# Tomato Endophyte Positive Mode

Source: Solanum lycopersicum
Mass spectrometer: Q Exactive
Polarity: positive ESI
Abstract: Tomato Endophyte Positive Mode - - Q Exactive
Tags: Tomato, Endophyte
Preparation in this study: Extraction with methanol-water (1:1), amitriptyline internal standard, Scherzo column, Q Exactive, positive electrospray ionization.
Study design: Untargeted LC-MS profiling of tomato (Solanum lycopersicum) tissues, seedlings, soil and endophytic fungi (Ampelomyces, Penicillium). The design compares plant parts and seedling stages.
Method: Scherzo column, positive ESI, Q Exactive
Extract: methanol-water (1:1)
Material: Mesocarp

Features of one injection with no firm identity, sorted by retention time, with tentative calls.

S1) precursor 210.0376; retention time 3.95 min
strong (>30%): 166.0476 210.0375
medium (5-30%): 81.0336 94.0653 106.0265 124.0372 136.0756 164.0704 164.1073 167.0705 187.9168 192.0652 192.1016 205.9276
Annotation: C7H9NNaO5+; most likely C7H9NO5 as [M+Na]+. No structure assigned.

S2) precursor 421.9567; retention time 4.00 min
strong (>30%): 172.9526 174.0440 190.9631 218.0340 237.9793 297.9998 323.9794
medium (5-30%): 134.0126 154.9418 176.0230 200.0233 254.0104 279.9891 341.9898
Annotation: Likely metal adduct ion.

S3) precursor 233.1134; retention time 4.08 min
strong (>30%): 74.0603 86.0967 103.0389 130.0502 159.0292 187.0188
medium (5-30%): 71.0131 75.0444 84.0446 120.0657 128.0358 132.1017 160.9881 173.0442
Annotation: Ion formula probably C9H17N2O5+. Likely class: Carboxylic acids and derivatives.
Fragment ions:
173.0442 C7H9O5+ loss of C2H8N2
159.0292 C6H7O5+ loss of C3H10N2
132.1017 C6H14NO2+
130.0502 C5H8NO3+
120.0657 C4H10NO3+
103.0389 C4H7O3+
86.0967 C5H12N+
84.0446 C4H6NO+
75.0444 C3H7O2+
74.0603 C3H8NO+
71.0131 C3H3O2+

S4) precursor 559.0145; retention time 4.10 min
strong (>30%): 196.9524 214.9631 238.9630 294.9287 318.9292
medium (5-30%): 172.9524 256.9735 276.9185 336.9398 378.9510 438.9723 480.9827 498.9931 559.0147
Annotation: Likely inorganic or metal-containing ion.

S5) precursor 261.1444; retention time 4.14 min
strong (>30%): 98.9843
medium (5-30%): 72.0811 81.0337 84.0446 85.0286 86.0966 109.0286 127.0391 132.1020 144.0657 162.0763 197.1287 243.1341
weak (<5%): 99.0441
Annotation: Ion formula C11H21N2O5+; adduct and structure open. Likely class: Carboxylic acids and derivatives. A better scan would help confirm this.
Fragment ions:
243.1341 C11H19N2O4+ loss of H2O
197.1287 C10H17N2O2+ loss of CH2O2 + H2O
162.0763 C6H12NO4+ loss of C5H9NO
144.0657 C6H10NO3+
132.1020 C6H14NO2+
127.0391 C6H7O3+
109.0286 C6H5O2+
99.0441 C5H7O2+
86.0966 C5H12N+
85.0286 C4H5O2+
84.0446 C4H6NO+
81.0337 C5H5O+
72.0811 C4H10N+

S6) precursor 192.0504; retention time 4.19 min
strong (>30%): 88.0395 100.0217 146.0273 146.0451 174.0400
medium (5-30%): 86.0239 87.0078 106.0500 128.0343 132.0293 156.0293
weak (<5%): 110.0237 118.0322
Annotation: C6H10NO6+; most likely C6H9NO6 as [M+H]+. No structure assigned. Likely class: Carboxylic acids and derivatives.
Structure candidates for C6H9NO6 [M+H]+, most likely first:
2-amino-3-(2-carboxyacetyl)oxypropanoic acid, NC(COC(=O)CC(=O)O)C(=O)O, p=0.19
O=C(O)CC(=O)NC(CO)C(=O)O (in silico), p=0.07
something else, p=0.74
Fragment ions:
174.0400 C6H8NO5+ loss of H2O
156.0293 C6H6NO4+ loss of 2 H2O
146.0451 C5H8NO4+ loss of CH2O2
132.0293 C4H6NO4+ loss of C2H4O2
128.0343 C5H6NO3+ loss of CH2O2 + H2O
110.0237 C5H4NO2+ loss of CH6O4
106.0500 C3H8NO3+ loss of C3H2O3
88.0395 C3H6NO2+
87.0078 C3H3O3+
86.0239 C3H4NO2+

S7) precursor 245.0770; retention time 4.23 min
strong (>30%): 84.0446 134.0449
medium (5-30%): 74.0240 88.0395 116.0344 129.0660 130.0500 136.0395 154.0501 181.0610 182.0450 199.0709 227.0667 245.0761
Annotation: Tentatively PyroGlu-Asp, O=C(O)CC(NC(=O)C1CCC(=O)N1)C(=O)O or a related isomer (C9H12N2O6, [M+H]+).
Structure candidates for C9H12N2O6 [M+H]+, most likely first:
PyroGlu-Asp, O=C(O)CC(NC(=O)C1CCC(=O)N1)C(=O)O, p=0.56
something else, p=0.44
Fragment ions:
245.0761 precursor
227.0667 C9H11N2O5+ loss of H2O
199.0709 C8H11N2O4+ loss of CH2O2
182.0450 C8H8NO4+ loss of CH5NO2
181.0610 C8H9N2O3+ loss of CH2O2 + H2O
154.0501 C7H8NO3+ loss of C2H5NO3
136.0395 C7H6NO2+
134.0449 C4H8NO4+
130.0500 C5H8NO3+
129.0660 C5H9N2O2+
116.0344 C4H6NO3+
88.0395 C3H6NO2+
84.0446 C4H6NO+
74.0240 C2H4NO2+

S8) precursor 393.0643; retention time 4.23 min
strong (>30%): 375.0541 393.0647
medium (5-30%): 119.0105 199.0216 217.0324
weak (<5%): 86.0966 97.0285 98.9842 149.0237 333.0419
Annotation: Tentatively Digalacturonate, O=C(O)C1OC(OC2C(C(=O)O)OC(O)C(O)C2O)C(O)C(O)C1O or a related isomer (C12H18O13, [M+Na]+).
Structure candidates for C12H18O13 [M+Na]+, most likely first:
Digalacturonate, O=C(O)C1OC(OC2C(C(=O)O)OC(O)C(O)C2O)C(O)C(O)C1O, p=0.70
O=CC(O)C(O)C(O)C(O)C(=O)OC(C=O)C(O)C(O)C(O)C(=O)O, p=0.06
something else, p=0.24
Fragment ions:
393.0647 precursor
375.0541 C12H16NaO12+ loss of H2O
333.0419 C10H14NaO11+ loss of C2H4O2
217.0324 C6H10NaO7+
199.0216 C6H8NaO6+
149.0237 C8H5O3+
119.0105 C5H4NaO2+
97.0285 C5H5O2+

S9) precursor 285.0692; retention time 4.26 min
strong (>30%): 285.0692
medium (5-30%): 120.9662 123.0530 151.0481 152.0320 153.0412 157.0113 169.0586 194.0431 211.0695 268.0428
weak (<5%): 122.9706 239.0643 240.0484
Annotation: C9H14N2NaO7+; most likely C9H14N2O7 as [M+Na]+. No structure assigned. Likely class: Carboxylic acids and derivatives.
Structure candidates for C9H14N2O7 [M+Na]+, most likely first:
NC(=O)CCC(NC(=O)CC(O)C(=O)O)C(=O)O (in silico), p=0.22
something else, p=0.78
Fragment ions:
285.0692 precursor
268.0428 C9H11NNaO7+ loss of NH3
240.0484 C8H11NNaO6+ loss of CH3NO
239.0643 C8H12N2NaO5+ loss of CH2O2
211.0695 C7H12N2NaO4+ loss of C2H2O3
194.0431 C7H9NNaO4+ loss of C2H5NO3
169.0586 C5H10N2NaO3+
157.0113 C4H6NaO5+
152.0320 C5H7NNaO3+
151.0481 C5H8N2NaO2+
123.0530 C4H8N2NaO+

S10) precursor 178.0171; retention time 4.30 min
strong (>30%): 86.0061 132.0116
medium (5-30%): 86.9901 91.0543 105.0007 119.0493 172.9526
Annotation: [M+H]+ of C5H7NO4S, probably Tidiacic, O=C(O)C1CSC(C(=O)O)N1. Likely class: Carboxylic acids and derivatives.
Structure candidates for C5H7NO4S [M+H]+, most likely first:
Tidiacic, O=C(O)C1CSC(C(=O)O)N1, p=0.72
2-(oxaldehydoylamino)-3-sulfanylpropanoic acid, O=CC(=O)NC(CS)C(=O)O, p=0.04
something else, p=0.24
Fragment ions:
132.0116 C4H6NO2S+ loss of CH2O2
105.0007 C3H5O2S+ loss of C2H3NO2
86.9901 C3H3OS+ loss of C2H5NO3
86.0061 C3H4NS+ loss of C2H4O4

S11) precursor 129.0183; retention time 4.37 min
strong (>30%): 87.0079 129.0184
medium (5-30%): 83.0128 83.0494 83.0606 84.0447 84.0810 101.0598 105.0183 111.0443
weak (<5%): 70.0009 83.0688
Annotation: Ion formula probably C5H5O4+.
Structure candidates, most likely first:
2-methylidene-1,3-dioxane-4,6-dione, C=C1OC(=O)CC(=O)O1 as [M+H]+, p=0.05
Acetonedicarboxylic acid, O=C(O)CC(=O)CC(=O)O as [M+H-H2O]+, p=0.05
3-acetyloxy-3-oxopropanoic acid, CC(=O)OC(=O)CC(=O)O as [M+H-H2O]+, p=0.04
1,4-dioxepine-5,7-dione, O=C1CC(=O)OC=CO1 as [M+H]+, p=0.03
something else, p=0.83
Fragment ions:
129.0184 precursor
87.0079 C3H3O3+ loss of C2H2O
83.0128 C4H3O2+ loss of CH2O2

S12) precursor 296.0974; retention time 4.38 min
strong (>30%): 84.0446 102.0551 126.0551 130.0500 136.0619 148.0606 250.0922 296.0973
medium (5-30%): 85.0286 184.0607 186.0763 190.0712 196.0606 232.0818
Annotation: C10H18NO9+; most likely C10H17NO9 as [M+H]+. No structure assigned. Likely class: Carboxylic acids and derivatives.
Structure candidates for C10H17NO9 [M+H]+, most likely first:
O=C(O)CCC(NCC(O)C(O)C(O)C(=O)O)C(=O)O (in silico), p=0.17
something else, p=0.83
Fragment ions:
296.0973 precursor
250.0922 C9H16NO7+ loss of CH2O2
232.0818 C9H14NO6+ loss of CH2O2 + H2O
196.0606 C9H10NO4+
190.0712 C7H12NO5+
186.0763 C8H12NO4+
184.0607 C8H10NO4+
148.0606 C5H10NO4+
130.0500 C5H8NO3+
126.0551 C6H8NO2+
102.0551 C4H8NO2+
85.0286 C4H5O2+
84.0446 C4H6NO+

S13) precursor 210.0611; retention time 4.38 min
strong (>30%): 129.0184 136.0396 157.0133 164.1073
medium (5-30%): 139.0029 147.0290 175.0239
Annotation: [M+NH4]+ of C6H8O7, probably Citric acid, O=C(O)CC(O)(CC(=O)O)C(=O)O. Likely class: Carboxylic acids and derivatives.
Structure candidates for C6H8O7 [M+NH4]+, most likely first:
Citric acid, O=C(O)CC(O)(CC(=O)O)C(=O)O, p=0.89
something else, p=0.11
Fragment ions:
175.0239 C6H7O6+ loss of H2O + NH3
157.0133 C6H5O5+ loss of 2 H2O + NH3
147.0290 C5H7O5+ loss of CH5NO2
129.0184 C5H5O4+ loss of CH7NO3

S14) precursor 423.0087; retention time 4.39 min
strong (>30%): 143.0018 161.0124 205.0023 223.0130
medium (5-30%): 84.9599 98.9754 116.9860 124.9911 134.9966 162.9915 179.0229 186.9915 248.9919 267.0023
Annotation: Likely metal adduct ion.

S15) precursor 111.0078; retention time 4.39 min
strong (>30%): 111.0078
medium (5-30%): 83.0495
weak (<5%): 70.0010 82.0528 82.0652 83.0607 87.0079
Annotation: Ion formula probably C5H3O3+. Another ion of the same compound would help confirm this.

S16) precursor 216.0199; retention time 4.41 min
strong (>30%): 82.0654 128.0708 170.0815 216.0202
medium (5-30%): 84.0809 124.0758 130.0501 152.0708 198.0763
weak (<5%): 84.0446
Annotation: No annotation.

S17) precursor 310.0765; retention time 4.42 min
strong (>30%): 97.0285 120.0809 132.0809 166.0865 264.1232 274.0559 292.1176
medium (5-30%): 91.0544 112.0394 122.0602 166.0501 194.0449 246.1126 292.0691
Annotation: C10H16NO10+; most likely C5H6O5 as [2M+NH4]+. No structure assigned. Another ion of the same compound would help confirm this.
Fragment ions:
274.0559 C10H12NO8+ loss of 2 H2O
194.0449 C9H8NO4+
166.0501 C8H8NO3+
122.0602 C7H8NO+
120.0809 C8H10N+
112.0394 C5H6NO2+
97.0285 C5H5O2+
91.0544 C7H7+

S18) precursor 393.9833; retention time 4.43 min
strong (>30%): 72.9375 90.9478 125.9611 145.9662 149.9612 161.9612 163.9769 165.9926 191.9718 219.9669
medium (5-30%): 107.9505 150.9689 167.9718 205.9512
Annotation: Likely inorganic or metal-containing ion.

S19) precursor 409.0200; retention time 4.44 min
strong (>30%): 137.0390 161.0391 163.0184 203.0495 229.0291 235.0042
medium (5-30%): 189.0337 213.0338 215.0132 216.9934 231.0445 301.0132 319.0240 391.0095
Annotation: Likely metal adduct ion.

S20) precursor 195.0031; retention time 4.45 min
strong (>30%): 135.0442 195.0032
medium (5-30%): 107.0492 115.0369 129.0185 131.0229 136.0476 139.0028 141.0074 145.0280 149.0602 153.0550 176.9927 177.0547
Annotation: Ion formula C3H9NaO6P+; adduct and structure open.

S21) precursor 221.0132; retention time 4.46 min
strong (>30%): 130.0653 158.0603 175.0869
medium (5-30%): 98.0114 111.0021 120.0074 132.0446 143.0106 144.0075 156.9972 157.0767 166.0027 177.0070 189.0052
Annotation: Precursor loses CH2O2 + H2O to 156.9972.

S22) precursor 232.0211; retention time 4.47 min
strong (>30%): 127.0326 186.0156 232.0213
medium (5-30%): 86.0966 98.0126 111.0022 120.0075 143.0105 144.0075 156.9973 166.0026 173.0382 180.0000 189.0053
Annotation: C7H10N3O2S2+; most likely C7H9N3O2S2 as [M+H]+. No structure assigned.
Fragment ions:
232.0213 precursor
186.0156 C6H8N3S2+ loss of CH2O2
173.0382 C6H9N2O2S+ loss of CHNS
127.0326 C5H7N2S+
111.0022 C4H3N2S+

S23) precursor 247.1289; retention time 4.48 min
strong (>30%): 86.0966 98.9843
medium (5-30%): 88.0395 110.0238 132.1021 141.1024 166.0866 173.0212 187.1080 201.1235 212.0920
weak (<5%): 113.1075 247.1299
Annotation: Tentatively aspartylleucine, CC(C)CC(NC(=O)C(N)CC(=O)O)C(=O)O or a related isomer (C10H18N2O5, [M+H]+). Much of the strong signal is not assigned to this ion.

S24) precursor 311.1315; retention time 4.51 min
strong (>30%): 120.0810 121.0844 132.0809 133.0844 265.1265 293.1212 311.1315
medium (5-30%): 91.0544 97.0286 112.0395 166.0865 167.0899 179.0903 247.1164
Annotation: Precursor loses H2O to 293.1212, CH2O2 to 265.1265, CH2O2 + H2O to 247.1164, C5H8O4 to 179.0903. Low-mass fragments fit 132.0809 C9H10N+, 120.0810 C8H10N+, 112.0395 C5H6NO2+, 97.0286 C5H5O2+, 91.0544 C7H7+. Often a marker: 120.0810 (phenylalanine immonium), 91.0544 (benzyl or tropylium); isomers are possible.

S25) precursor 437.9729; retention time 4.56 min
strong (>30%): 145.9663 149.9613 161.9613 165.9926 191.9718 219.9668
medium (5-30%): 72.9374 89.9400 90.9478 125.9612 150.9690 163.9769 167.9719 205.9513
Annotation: Likely inorganic or metal-containing ion.

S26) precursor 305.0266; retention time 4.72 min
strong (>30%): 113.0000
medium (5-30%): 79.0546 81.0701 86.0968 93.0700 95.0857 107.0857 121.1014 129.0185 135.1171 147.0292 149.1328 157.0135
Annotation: Low-mass fragments fit 95.0857 C7H11+, 93.0700 C7H9+, 86.0968 C5H12N+, 81.0701 C6H9+, 79.0546 C6H7+.

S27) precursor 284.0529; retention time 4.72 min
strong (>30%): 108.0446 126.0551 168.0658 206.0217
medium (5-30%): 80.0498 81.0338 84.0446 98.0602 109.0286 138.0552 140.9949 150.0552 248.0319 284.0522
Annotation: [M+H-H2O]+ of C8H16NO9P, probably N-Acetyl-D-Glucosamine 6-Phosphate, CC(=O)NC1C(O)OC(COP(=O)(O)O)C(O)C1O.
Structure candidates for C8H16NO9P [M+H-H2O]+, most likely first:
N-Acetyl-D-Glucosamine 6-Phosphate, CC(=O)NC1C(O)OC(COP(=O)(O)O)C(O)C1O, p=0.77
something else, p=0.23
Fragment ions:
284.0522 precursor
248.0319 C8H11NO6P+ loss of 2 H2O
206.0217 C6H9NO5P+ loss of C2H6O3
150.0552 C8H8NO2+
140.9949 C2H6O5P+
138.0552 C7H8NO2+
126.0551 C6H8NO2+
109.0286 C6H5O2+
108.0446 C6H6NO+
98.0602 C5H8NO+
84.0446 C4H6NO+
81.0338 C5H5O+
80.0498 C5H6N+

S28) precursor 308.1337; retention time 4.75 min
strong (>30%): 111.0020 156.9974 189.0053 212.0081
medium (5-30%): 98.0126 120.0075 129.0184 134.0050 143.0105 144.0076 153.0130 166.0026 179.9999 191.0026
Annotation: Ion formula C12H22NO8+; adduct and structure open. A better scan would help confirm this. Much of the strong signal is not assigned to this ion.

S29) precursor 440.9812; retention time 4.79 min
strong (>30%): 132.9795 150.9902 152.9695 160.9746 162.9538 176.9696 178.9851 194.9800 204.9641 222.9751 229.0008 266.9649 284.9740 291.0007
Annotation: Likely inorganic or metal-containing ion.
